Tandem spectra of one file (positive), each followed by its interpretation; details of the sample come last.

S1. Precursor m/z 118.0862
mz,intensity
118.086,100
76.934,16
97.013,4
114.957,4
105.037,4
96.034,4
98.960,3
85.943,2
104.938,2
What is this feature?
The ion is C5H12NO2+. Retention 8.2 min.

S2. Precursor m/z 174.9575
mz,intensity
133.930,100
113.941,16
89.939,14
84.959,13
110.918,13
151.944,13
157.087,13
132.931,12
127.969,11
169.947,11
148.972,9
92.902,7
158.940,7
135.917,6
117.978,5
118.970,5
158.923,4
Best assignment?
Reads as inorganic or metal-containing ion. Retention 8.6 min.

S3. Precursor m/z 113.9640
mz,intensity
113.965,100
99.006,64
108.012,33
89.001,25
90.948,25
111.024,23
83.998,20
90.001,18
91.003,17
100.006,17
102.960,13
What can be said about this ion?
Probably not a sample metabolite as such: iron adduct ion, FeC2H4NO+. A better scan would help confirm this. Retention 8.6 min.

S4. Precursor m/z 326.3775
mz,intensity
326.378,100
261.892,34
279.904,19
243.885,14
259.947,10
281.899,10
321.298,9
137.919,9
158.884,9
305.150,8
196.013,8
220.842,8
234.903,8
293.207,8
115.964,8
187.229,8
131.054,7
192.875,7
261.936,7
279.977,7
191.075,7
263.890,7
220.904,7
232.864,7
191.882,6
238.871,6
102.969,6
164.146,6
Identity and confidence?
Ion formula probably C22H48N+. A better scan would help confirm this. Retention 9.0 min.

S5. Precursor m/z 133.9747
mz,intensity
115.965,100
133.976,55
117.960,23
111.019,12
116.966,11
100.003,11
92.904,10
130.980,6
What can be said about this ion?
Reads as inorganic or metal-containing ion. Retention 9.0 min.

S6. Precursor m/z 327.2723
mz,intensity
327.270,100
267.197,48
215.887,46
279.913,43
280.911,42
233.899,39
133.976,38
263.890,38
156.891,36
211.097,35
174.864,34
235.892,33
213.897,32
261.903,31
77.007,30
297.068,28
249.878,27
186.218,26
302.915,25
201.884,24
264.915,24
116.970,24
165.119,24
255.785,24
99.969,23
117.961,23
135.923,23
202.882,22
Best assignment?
Ion formula probably C19H36NO3+. The selected precursor is its M+1 isotope peak. Retention 9.0 min.

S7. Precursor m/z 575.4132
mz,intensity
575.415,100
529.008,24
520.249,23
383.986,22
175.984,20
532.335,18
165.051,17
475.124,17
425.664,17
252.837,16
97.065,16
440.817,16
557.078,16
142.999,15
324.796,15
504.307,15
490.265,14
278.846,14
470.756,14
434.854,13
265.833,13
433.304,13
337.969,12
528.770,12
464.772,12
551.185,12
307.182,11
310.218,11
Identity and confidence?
Ion formula probably C29H60NaO9+. Another ion of the same compound would help confirm this. Much of the strong signal is not assigned to this ion. Retention 9.3 min.

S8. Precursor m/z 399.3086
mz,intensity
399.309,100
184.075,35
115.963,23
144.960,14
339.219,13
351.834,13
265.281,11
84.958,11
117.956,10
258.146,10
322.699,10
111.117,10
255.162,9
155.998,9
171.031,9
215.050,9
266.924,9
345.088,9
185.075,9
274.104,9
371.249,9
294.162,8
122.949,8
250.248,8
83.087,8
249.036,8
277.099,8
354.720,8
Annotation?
No confident formula. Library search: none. Retention 9.4 min.

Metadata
MS platform: maXis 4G
Run type: blank
Data set: Nobel twin study blood plasma
Tags: blood, serum, twins, NAFLD, Cirrhosis
